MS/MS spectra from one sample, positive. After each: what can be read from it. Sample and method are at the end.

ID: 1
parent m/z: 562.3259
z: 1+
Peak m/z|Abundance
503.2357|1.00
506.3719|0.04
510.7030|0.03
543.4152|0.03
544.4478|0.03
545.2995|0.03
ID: Composition C26H54KNO7P+; not identified further. A better scan would help confirm this. Some main peaks are unassigned, so the spectrum may be mixed. Retention 555 s.

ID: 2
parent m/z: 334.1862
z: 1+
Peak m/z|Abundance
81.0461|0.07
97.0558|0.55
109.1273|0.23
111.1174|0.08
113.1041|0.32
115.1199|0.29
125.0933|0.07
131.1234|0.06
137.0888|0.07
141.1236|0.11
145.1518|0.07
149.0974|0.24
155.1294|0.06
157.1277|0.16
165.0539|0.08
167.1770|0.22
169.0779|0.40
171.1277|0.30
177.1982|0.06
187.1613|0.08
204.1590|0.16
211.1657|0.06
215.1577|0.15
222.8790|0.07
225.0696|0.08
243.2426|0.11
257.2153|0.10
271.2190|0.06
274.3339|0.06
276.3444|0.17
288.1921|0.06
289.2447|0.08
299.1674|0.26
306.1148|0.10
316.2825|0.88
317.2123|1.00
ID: Best ion formula, uncertain: C15H28NO7+. A better scan would help confirm this. Retention 517 s.

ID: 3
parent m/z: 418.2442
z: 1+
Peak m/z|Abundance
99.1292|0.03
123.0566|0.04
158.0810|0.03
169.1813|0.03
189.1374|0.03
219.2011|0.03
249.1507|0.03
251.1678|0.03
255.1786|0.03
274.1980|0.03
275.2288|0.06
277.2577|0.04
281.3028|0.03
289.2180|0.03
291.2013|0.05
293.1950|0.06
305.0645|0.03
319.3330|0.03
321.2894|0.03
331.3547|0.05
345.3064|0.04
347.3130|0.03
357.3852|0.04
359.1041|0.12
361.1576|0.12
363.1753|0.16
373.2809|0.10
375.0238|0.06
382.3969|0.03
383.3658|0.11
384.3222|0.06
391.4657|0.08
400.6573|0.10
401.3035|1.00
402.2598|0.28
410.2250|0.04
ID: Best ion formula, uncertain: C20H36NO8+. A better scan would help confirm this. Some main peaks are unassigned, so the spectrum may be mixed. Retention 526 s.

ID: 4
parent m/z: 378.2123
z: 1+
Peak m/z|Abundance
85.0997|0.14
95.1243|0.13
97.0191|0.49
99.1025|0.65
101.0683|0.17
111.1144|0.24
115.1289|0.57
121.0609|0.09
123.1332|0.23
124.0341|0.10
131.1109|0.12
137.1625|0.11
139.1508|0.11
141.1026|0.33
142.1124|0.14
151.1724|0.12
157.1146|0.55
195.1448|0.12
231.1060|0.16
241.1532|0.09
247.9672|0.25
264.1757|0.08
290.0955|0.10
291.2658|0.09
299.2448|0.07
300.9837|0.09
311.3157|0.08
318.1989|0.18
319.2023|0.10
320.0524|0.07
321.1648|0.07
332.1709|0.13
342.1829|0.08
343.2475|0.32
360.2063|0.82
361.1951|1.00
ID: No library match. Formula: undetermined. Mass differences fit C2H6O to 332.1709. Low-mass fragments fit 141.1026 C7H13N2O+. Retention 538 s.

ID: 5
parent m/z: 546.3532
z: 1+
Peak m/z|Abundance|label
104.1068|0.02|
146.9819|1.00|C2H5NaO4P+
341.3055|0.68|C21H41O3+
363.2876|0.03|
487.2796|0.89|C23H45NaO7P+ (loss of C3H9N)
546.3539|0.18|C26H54NNaO7P+ precursor
ID: Probably LPC 18:0, C26H54NO7P, as [M+Na]+. Retention 527 s.

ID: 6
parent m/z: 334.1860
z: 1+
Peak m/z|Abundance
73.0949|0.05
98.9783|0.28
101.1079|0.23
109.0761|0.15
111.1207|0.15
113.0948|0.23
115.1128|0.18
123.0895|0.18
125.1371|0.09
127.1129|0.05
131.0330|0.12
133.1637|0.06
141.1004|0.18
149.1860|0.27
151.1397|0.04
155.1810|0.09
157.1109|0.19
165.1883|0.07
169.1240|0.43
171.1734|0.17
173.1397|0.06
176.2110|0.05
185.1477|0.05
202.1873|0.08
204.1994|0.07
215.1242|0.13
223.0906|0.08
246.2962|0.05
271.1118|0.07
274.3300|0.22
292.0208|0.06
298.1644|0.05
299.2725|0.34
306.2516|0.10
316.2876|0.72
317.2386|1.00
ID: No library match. Formula: undetermined. Low-mass fragments fit 173.1397 C7H17N4O+, 109.0761 C6H9N2+, 101.1079 C5H13N2+. Retention 570 s.

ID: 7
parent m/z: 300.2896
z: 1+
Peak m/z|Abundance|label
95.0853|0.12|C7H11+
97.1009|0.04|
109.1011|0.09|C8H13+
123.1169|0.05|C9H15+
137.1328|0.03|
239.2373|0.10|C16H31O+ (loss of C2H7NO)
282.2793|0.29|C18H36NO+ (loss of H2O)
283.2633|0.96|C18H35O2+ (loss of NH3)
300.2897|1.00|C18H38NO2+ precursor
ID: Likely Palmitoylethanolamide, CCCCCCCCCCCCCCCC(=O)NCCO or a close isomer (C18H37NO2, [M+H]+). Class: Organonitrogen compounds. Retention 535 s.
Chance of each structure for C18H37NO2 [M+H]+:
  Palmitoylethanolamide, CCCCCCCCCCCCCCCC(=O)NCCO (0.75)
  2-aminoethyl hexadecanoate, CCCCCCCCCCCCCCCC(=O)OCCN (0.04)
  something else (0.21)

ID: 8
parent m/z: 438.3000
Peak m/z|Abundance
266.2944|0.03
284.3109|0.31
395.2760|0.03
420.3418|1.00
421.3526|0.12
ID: Composition C21H45NO6P+; not identified further. A better scan would help confirm this. Some main peaks are unassigned, so the spectrum may be mixed. Retention 515 s.

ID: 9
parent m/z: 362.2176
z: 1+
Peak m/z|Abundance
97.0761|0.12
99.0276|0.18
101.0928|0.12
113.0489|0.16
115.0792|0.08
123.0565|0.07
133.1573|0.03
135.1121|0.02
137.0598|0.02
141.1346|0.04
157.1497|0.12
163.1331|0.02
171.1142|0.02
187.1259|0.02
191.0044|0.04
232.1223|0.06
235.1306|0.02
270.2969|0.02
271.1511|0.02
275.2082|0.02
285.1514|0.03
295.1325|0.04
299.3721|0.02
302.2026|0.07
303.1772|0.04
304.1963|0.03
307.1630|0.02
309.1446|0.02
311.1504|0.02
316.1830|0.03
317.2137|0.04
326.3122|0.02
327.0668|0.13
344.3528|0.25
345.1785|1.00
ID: Composition C17H32NO7+; not identified further. A better scan would help confirm this. Retention 536 s.

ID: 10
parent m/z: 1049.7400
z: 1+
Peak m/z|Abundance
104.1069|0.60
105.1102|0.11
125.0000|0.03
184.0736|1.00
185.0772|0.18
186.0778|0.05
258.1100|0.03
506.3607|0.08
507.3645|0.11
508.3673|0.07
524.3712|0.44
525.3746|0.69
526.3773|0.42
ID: Best ion formula, uncertain: C52H109N2O14P2+. What was isolated is the M+2 isotope of that ion. Retention 551 s.

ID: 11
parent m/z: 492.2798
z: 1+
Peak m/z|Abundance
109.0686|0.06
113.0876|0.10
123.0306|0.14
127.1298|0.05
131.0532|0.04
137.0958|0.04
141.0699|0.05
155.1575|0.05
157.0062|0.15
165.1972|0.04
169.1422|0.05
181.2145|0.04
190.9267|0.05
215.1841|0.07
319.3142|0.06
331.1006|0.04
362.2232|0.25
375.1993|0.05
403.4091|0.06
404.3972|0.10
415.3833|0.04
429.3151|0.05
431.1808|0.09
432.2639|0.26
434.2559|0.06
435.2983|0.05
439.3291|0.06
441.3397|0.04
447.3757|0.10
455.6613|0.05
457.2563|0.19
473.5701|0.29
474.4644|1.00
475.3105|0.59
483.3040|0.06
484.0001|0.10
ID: Composition C23H42NO10+; not identified further. A better scan would help confirm this. Retention 513 s.

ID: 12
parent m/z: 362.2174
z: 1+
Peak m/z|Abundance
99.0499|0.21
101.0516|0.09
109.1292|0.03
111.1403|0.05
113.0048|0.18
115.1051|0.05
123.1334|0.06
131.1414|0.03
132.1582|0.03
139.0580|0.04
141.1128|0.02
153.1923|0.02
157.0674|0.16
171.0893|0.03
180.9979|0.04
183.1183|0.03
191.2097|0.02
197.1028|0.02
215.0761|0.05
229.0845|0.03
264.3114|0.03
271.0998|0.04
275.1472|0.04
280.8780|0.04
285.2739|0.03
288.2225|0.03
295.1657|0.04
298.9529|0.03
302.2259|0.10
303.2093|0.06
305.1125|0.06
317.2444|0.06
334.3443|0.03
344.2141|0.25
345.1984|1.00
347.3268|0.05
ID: Composition C17H32NO7+; not identified further. A better scan would help confirm this. Retention 512 s.

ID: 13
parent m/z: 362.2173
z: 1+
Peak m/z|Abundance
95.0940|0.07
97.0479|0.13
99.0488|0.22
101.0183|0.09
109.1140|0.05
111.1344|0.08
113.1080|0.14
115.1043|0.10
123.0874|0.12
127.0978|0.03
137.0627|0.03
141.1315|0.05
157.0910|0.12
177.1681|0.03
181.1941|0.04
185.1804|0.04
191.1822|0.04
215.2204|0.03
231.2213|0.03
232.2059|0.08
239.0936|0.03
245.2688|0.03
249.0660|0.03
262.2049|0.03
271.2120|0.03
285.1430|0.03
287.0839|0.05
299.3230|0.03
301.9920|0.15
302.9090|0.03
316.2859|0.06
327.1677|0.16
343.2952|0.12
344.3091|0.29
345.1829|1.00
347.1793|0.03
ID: Composition C17H32NO7+; not identified further. A better scan would help confirm this. Retention 569 s.

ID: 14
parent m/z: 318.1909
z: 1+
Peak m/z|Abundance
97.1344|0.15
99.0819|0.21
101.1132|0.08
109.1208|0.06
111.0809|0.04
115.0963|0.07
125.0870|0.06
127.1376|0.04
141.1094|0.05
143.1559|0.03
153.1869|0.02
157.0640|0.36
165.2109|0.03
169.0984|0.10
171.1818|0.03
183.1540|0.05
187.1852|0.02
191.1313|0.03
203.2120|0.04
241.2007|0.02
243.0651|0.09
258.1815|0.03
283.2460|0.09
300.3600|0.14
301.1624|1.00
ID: Composition C15H28NO6+; not identified further. A better scan would help confirm this. Retention 532 s.

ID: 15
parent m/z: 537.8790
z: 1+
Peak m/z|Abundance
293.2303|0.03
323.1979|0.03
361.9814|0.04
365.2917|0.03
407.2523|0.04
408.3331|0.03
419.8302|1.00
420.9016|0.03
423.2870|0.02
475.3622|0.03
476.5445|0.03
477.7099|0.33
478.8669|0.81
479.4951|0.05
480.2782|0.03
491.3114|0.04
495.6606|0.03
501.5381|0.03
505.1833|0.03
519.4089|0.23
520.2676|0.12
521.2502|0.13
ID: Likely inorganic or metal-containing ion. A better scan would help confirm this. Retention 539 s.

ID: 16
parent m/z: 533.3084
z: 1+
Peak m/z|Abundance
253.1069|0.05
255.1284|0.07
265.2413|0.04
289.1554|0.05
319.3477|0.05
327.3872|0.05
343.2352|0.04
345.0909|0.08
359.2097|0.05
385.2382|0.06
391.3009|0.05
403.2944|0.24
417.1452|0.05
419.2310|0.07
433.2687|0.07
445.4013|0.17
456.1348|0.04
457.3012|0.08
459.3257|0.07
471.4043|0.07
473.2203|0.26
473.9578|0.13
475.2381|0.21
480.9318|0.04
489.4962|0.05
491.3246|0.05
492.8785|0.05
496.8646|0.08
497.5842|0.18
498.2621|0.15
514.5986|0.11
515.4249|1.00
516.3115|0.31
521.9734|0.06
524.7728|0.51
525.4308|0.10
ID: Best ion formula, uncertain: C30H45O8+. A better scan would help confirm this. Retention 545 s.

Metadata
Source: Homo sapiens
Mass spectrometer: LTQ Velos ETD
This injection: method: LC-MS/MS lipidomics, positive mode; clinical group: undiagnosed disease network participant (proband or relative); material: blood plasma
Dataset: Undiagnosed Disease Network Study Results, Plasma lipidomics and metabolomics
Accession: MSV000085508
